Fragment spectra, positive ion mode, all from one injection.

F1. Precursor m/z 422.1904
120.081 7 | 132.102 2 | 140.071 4 | 164.069 4 | 166.086 3 | 183.149 2 | 186.076 7 <C8H12NO4+> | 213.124 21 <C10H17N2O3+> | 237.122 2 | 257.113 2 | 261.124 2 | 262.108 2 | 284.150 5 <C14H22NO5+> | 290.148 2 | 308.158 100 <C13H23N3NaO4+> | 309.106 3 | 309.162 8 | 422.190 33 <C18H29N3NaO7+ (precursor)>
Result: Likely formula C18H29N3O7 ([M+Na]+, ion C18H29N3NaO7+). Another ion of the same compound would help confirm this. Elutes at 2.9 min.

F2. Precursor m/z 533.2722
103.039 6 <C4H7O3+> | 110.071 3 <C5H8N3+> | 116.071 4 <C5H10NO2+> | 120.081 8 | 127.087 4 <C6H11N2O+> | 129.103 4 <C6H13N2O+> | 133.086 4 | 136.076 10 <C8H10NO+> | 148.060 3 <C5H10NO4+> | 155.082 6 <C7H11N2O2+> | 166.086 3 <C9H12NO2+> | 175.119 19 <C6H15N4O2+> | 189.076 19 <C8H13O5+> | 211.108 4 <C10H15N2O3+> | 212.092 8 <C10H14NO4+> | 213.124 3 <C10H17N2O3+> | 217.134 3 <C13H17N2O+> | 223.108 3 <C11H15N2O3+> | 229.118 5 <C10H17N2O4+> | 229.155 6 <C11H21N2O3+> | 232.097 8 <C13H14NO3+> | 245.129 3 <C14H17N2O2+> | 260.092 3 <C14H14NO4+> | 263.139 9 <C14H19N2O3+> | 271.141 9 <C11H19N4O4+> | 302.149 5 | 306.134 11 <C16H20NO5+> | 320.161 7 <C16H22N3O4+> | 341.135 3 | 359.160 57 <C19H23N2O5+> | 360.164 9 | 377.182 6 <C18H25N4O5+> | 386.204 7 <C16H28N5O6+> | 419.246 4 | 515.261 4 <C25H35N6O6+ (H2O lost)> | 533.273 100 <C25H37N6O7+ (precursor)>
Result: Likely formula C25H36N6O7 ([M+H]+, ion C25H37N6O7+). Elutes at 2.8 min.

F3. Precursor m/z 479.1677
102.055 10 <C4H8NO2+> | 110.071 25 | 120.081 29 | 129.103 10 <C6H13N2O+> | 136.076 10 <C8H10NO+> | 166.061 10 | 190.086 25 <C11H12NO2+> | 204.102 15 <C12H14NO2+> | 212.092 17 <C10H14NO4+> | 235.119 51 | 251.151 14 | 256.097 36 <C15H14NO3+> | 267.098 14 <C12H15N2O5+> | 268.082 10 <C12H14NO6+> | 269.161 25 <C14H23NO4+•> | 301.119 65 <C16H17N2O4+> | 302.103 20 <C16H16NO5+> | 302.122 8 | 314.087 10 <C13H16NO8+> | 315.118 9 <C13H19N2O7+> | 316.118 12 <C17H18NO5+> | 319.129 100 <C16H19N2O5+> | 319.166 10 <C17H23N2O4+> | 320.133 12 | 347.125 9 <C17H19N2O6+> | 349.151 12 | 365.135 22 <C17H21N2O7+> | 366.214 47 | 369.145 82 <C20H21N2O5+> | 369.181 12 | 370.149 12 | 387.156 20 <C20H23N2O6+ (C2H4O4 lost)> | 415.151 97 <C21H23N2O7+ (CH2O2 + H2O lost)> | 415.186 8 | 416.154 16 | 433.160 24 <C21H25N2O8+ (CH2O2 lost)>
Result: Likely formula C22H26N2O10 ([M+H]+, ion C22H27N2O10+). This scan alone may not settle the call. Elutes at 2.9 min.

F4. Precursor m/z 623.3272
110.071 3 <C5H8N3+> | 120.081 2 | 129.102 3 <C6H13N2O+> | 136.076 2 | 156.077 2 | 197.129 2 | 211.144 2 | 229.155 3 <C11H21N2O3+> | 247.145 1 | 248.148 2 | 263.140 2 | 277.155 3 <C15H21N2O3+> | 278.158 2 | 295.166 2 <C15H23N2O4+> | 296.169 2 | 348.190 3 <C16H27N3NaO4+> | 361.195 2 | 390.201 3 <C18H29N3NaO5+> | 413.240 9 | 416.215 3 <C20H31N3NaO5+> | 461.274 26 <C22H38N4NaO5+> | 462.277 4 | 473.273 3 | 503.284 52 | 504.288 9 | 510.243 4 <C22H37N3NaO9+> | 538.272 4 <C24H41N3NaO9+ (C4H7NO lost)> | 539.277 3 | 568.283 3 <C25H43N3NaO10+ (C3H5N lost)> | 569.291 2 | 586.295 2 | 587.306 28 | 588.309 5 | 605.317 3 <C28H46N4NaO9+ (H2O lost)> | 606.321 2 | 623.327 100 <C28H48N4NaO10+ (precursor)>
Result: Best ion formula, uncertain: C28H48N4NaO10+. Another ion of the same compound would help confirm this. Elutes at 2.8 min.

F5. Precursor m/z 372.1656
103.039 18 <C4H7O3+> | 120.081 20 | 128.071 21 <C6H10NO2+> | 132.081 28 <C9H10N+> | 132.102 12 <C6H14NO2+> | 140.071 6 <C7H10NO2+> | 169.086 5 <C9H13O3+> | 178.086 10 <C10H12NO2+> | 184.061 10 <C8H10NO4+> | 188.128 8 <C9H18NO3+> | 196.061 6 <C9H10NO4+> | 200.092 12 <C9H14NO4+> | 201.139 100 | 202.142 7 | 208.133 25 <C12H18NO2+> | 214.071 7 <C9H12NO5+> | 216.102 5 | 218.103 28 <C9H16NO5+> | 224.056 6 <C10H10NO5+> | 229.134 47 | 230.137 5 | 234.113 13 <C13H16NO3+> | 242.066 19 <C10H12NO6+> | 252.123 26 <C13H18NO4+> | 257.129 56 | 259.106 16 <C11H17NO6+•> | 270.134 5 <C13H20NO5+> | 275.139 27 | 299.088 5 | 309.145 9 | 318.134 9 <C17H20NO5+ (3 H2O lost)> | 326.160 6 <C16H24NO6+ (CH2O2 lost)> | 327.155 17 | 336.145 42 <C17H22NO6+ (2 H2O lost)> | 337.148 17 | 372.166 31 <C17H26NO8+ (precursor)>
Result: Best ion formula, uncertain: C17H26NO8+. Another ion of the same compound would help confirm this. Elutes at 2.9 min.

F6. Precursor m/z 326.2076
110.071 4 | 116.071 24 <C5H10NO2+> | 120.081 5 | 126.055 3 | 129.102 3 | 130.065 5 <C9H8N+> | 138.091 6 <C8H12NO+> | 152.107 2 | 166.087 5 <C9H12NO2+> | 167.118 2 | 183.149 100 <C10H19N2O+> | 184.097 7 <C9H14NO3+> | 184.153 7 | 194.081 2 | 195.113 4 <C10H15N2O2+> | 196.061 3 | 200.128 4 | 211.144 42 <C11H19N2O2+> | 212.092 11 <C10H14NO4+> | 212.148 3 | 213.124 2 | 229.155 66 <C11H21N2O3+ (C5H7NO lost)> | 230.159 4 | 284.139 4 | 326.208 33 <C16H28N3O4+ (precursor)>
Result: Tentatively Pro-Pro-Ile, CCC(C)C(NC(=O)C1CCCN1C(=O)C1CCCN1)C(=O)O or a related isomer (C16H27N3O4, [M+H]+). Elutes at 2.8 min.
Ranked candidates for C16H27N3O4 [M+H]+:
Pro-Ile-Pro, CCC(C)C(NC(=O)C1CCCN1)C(=O)N1CCCC1C(=O)O, p=20%
Pro-Pro-Ile, CCC(C)C(NC(=O)C1CCCN1C(=O)C1CCCN1)C(=O)O, p=11%
Pro-Leu-Pro, CC(C)CC(NC(=O)C1CCCN1)C(=O)N1CCCC1C(=O)O, p=8%
Pro-Pro-Leu, CC(C)CC(NC(=O)C1CCCN1C(=O)C1CCCN1)C(=O)O, p=5%
other, p=56%

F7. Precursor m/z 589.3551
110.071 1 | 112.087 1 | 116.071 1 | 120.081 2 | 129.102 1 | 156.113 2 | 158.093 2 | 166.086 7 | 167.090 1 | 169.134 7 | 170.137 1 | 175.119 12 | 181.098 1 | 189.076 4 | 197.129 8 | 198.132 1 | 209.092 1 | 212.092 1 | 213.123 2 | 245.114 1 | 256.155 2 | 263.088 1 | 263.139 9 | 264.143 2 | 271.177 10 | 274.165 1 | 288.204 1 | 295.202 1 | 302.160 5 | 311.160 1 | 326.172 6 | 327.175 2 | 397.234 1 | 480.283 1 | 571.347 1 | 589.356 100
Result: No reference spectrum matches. Ranked ion formulas (unconfirmed): C26H49N6O9+ (score 0.37, explains 97%). Fragments with one fitting formula: 169.134 C9H17N2O+, 158.093 C6H12N3O2+, 156.113 C7H14N3O+, 129.102 C6H13N2O+, 116.071 C5H10NO2+, 112.087 C5H10N3+, 110.071 C5H8N3+. Elutes at 2.9 min.

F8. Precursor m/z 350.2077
120.081 80 | 121.084 4 | 132.102 4 | 191.118 100 <C11H15N2O+> | 192.121 7 | 219.113 15 <C12H15N2O2+> | 234.113 2 | 279.171 9 <C15H23N2O3+ (C3H5NO lost)>
Result: Tentatively Ala-Phe-Leu, CC(C)CC(NC(=O)C(Cc1ccccc1)NC(=O)C(C)N)C(=O)O or a related isomer (C18H27N3O4, [M+H]+). Elutes at 2.9 min.
Ranked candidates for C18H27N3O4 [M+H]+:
Ala-Phe-Leu, CC(C)CC(NC(=O)C(Cc1ccccc1)NC(=O)C(C)N)C(=O)O, p=11%
Ala-Phe-Ile, CCC(C)C(NC(=O)C(Cc1ccccc1)NC(=O)C(C)N)C(=O)O, p=6%
other, p=83%

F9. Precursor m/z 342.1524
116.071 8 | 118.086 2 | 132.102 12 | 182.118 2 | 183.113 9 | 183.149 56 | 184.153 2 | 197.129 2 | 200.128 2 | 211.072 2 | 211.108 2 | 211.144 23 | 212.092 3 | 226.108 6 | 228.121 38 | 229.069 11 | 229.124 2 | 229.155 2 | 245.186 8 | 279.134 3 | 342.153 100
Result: Composition C14H25NNaO7+; not identified further. Another ion of the same compound would help confirm this. Elutes at 2.9 min.

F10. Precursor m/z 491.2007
116.071 4 | 120.081 16 | 121.065 4 | 136.076 43 <C8H10NO+> | 160.076 10 <C10H10NO+> | 162.092 21 <C10H12NO+> | 166.086 7 <C9H12NO2+> | 178.086 100 <C10H12NO2+> | 179.090 6 | 184.097 4 <C9H14NO3+> | 206.081 6 <C11H12NO3+> | 208.097 6 <C11H14NO3+> | 211.144 6 <C11H19N2O2+> | 212.092 34 <C10H14NO4+> | 213.095 7 | 213.123 4 <C10H17N2O3+> | 217.134 5 <C13H17N2O+> | 227.103 8 <C10H15N2O4+> | 229.155 30 <C11H21N2O3+> | 235.144 4 | 244.097 4 <C14H14NO3+> | 245.129 5 <C14H17N2O2+> | 247.129 6 <C10H19N2O5+> | 261.145 4 <C11H21N2O5+> | 263.139 6 <C14H19N2O3+> | 283.144 5 <C17H19N2O2+> | 286.129 5 <C13H20NO6+> | 312.123 6 <C18H18NO4+> | 325.155 9 <C19H21N2O3+> | 329.150 19 <C18H21N2O4+> | 344.182 8 | 353.151 5 <C20H21N2O4+> | 371.161 43 <C20H23N2O5+> | 372.164 7 | 407.161 21 <C23H23N2O5+ (CH8O4 lost)> | 408.164 4
Result: Likely formula C24H30N2O9 ([M+H]+, ion C24H31N2O9+). Elutes at 2.9 min.

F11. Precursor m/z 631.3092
120.081 2 | 140.082 3 | 199.119 4 <C8H15N4O2+> | 215.118 7 <C13H15N2O+> | 243.113 11 <C14H15N2O2+> | 261.171 3 | 283.155 2 | 346.188 2 | 364.198 6 | 408.192 7 <C23H26N3O4+> | 469.256 7 <C24H33N6O4+> | 476.230 7 <C25H34NO8+> | 493.257 4 | 511.267 100 | 512.270 20 | 595.288 6 <C30H39N6O7+ (2 H2O lost)> | 631.309 30 <C30H43N6O9+ (precursor)>
Result: Best ion formula, uncertain: C30H43N6O9+. Elutes at 2.9 min.

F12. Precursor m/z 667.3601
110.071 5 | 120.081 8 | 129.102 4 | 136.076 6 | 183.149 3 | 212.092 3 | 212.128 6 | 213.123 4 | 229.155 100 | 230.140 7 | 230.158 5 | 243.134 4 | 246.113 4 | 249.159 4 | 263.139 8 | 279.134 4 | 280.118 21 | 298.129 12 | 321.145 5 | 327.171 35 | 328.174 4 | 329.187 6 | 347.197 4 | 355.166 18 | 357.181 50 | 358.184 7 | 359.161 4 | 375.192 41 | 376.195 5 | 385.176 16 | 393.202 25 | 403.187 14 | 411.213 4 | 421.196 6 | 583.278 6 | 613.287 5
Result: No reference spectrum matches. Ranked ion formulas (unconfirmed): C37H51N2O9+ (score 0.10, explains 94%). Fragments with one fitting formula: 136.076 C8H10NO+, 110.071 C5H8N3+. Elutes at 2.9 min.

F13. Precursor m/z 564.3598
110.071 3 | 120.081 4 | 129.102 4 | 131.070 5 <C6H11O3+> | 133.086 100 <C6H13O3+> | 134.089 4 | 136.076 4 | 148.061 5 | 175.097 4 <C8H15O4+> | 177.112 23 <C8H17O4+> | 189.076 5 <C8H13O5+> | 194.118 4 | 212.092 7 <C10H14NO4+> | 222.098 5 <C8H16NO6+> | 225.123 3 | 228.123 3 | 229.155 7 | 231.171 3 | 242.139 4 | 243.134 3 | 245.186 6 | 247.129 10 | 256.155 7 <C13H22NO4+> | 261.145 18 | 261.160 7 | 263.139 6 | 286.129 4 <C13H20NO6+> | 288.144 11 <C13H22NO6+> | 291.170 7 | 302.160 9 <C14H24NO6+> | 309.181 15 | 328.195 3 | 354.202 4 | 383.218 4 | 480.270 3 | 517.302 3
Result: Likely dodecaethylene glycol, OCCOCCOCCOCCOCCOCCOCCOCCOCCOCCOCCOCCO or a close isomer (C24H50O13, [M+NH4]+). Elutes at 2.9 min.

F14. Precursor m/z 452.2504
110.071 11 <C5H8N3+> | 112.112 3 | 136.087 6 <C7H10N3+> | 164.082 4 <C8H10N3O+> | 234.124 100 <C12H16N3O2+> | 235.127 7 | 249.171 90 <C13H21N4O+> | 250.175 7 | 269.161 6 <C12H21N4O3+> | 277.166 40 <C14H21N4O2+> | 278.170 3 | 295.177 37 <C14H23N4O3+> | 296.180 3 | 347.208 7 <C18H27N4O3+> | 408.261 12 <C20H34N5O4+ (CO2 lost)> | 409.264 2
Result: Best ion formula, uncertain: C21H34N5O6+. Elutes at 2.8 min.

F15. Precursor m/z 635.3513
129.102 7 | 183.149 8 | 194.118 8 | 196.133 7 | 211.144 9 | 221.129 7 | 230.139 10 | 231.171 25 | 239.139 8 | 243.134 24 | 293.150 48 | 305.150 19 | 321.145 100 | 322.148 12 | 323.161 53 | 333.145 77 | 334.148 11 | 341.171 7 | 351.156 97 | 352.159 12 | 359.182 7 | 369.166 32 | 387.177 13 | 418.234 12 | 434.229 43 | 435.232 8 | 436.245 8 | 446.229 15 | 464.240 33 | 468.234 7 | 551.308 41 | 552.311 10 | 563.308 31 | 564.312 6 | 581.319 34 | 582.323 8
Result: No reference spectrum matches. No confident formula. Precursor loses 3 H2O to 581.319. Fragments with one fitting formula: 129.102 C6H13N2O+. Elutes at 2.9 min.

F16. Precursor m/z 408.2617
102.055 9 <C4H8NO2+> | 110.071 12 <C5H8N3+> | 120.081 100 | 130.050 50 <C5H8NO3+> | 132.102 22 <C6H14NO2+> | 136.076 10 <C8H10NO+> | 147.077 63 <C5H11N2O3+> | 148.060 10 <C5H10NO4+> | 166.086 24 <C9H12NO2+> | 180.066 11 <C9H10NO3+> | 186.091 16 <C12H12NO+> | 198.076 11 <C9H12NO4+> | 199.181 16 <C11H23N2O+> | 210.113 9 <C11H16NO3+> | 215.139 23 <C10H19N2O3+> | 216.077 10 <C11H10N3O2+> | 216.102 13 <C13H14NO2+> | 226.071 22 | 231.113 18 <C13H15N2O2+> | 232.097 15 <C13H14NO3+> | 234.113 20 <C13H16NO3+> | 234.124 81 <C12H16N3O2+> | 243.134 11 <C11H19N2O4+> | 249.124 14 <C13H17N2O3+> | 249.171 76 <C13H21N4O+> | 252.123 9 <C13H18NO4+> | 262.108 12 <C14H16NO4+> | 277.119 12 <C14H17N2O4+> | 277.166 33 <C14H21N4O2+> | 295.177 27 <C14H23N4O3+> | 323.197 31 <C17H27N2O4+ (C3H7N3 lost)> | 324.201 17 | 371.217 9 | 372.166 27 | 373.169 14 | 408.263 13 <C20H34N5O4+ (precursor)>
Result: Likely formula C20H33N5O4 ([M+H]+, ion C20H34N5O4+). This scan alone may not settle the call. Elutes at 2.9 min.

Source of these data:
Sample origin: Viridibacillus sp. OK051
Mass spectrometer: Q Exactive
Material: culture supernatant
Medium: R2A
Extract: methanol-water (1:1)
Strain: Viridibacillus sp. OK051
Method: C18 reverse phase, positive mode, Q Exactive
Data set: Populus trees 153 microbial isolates
Repository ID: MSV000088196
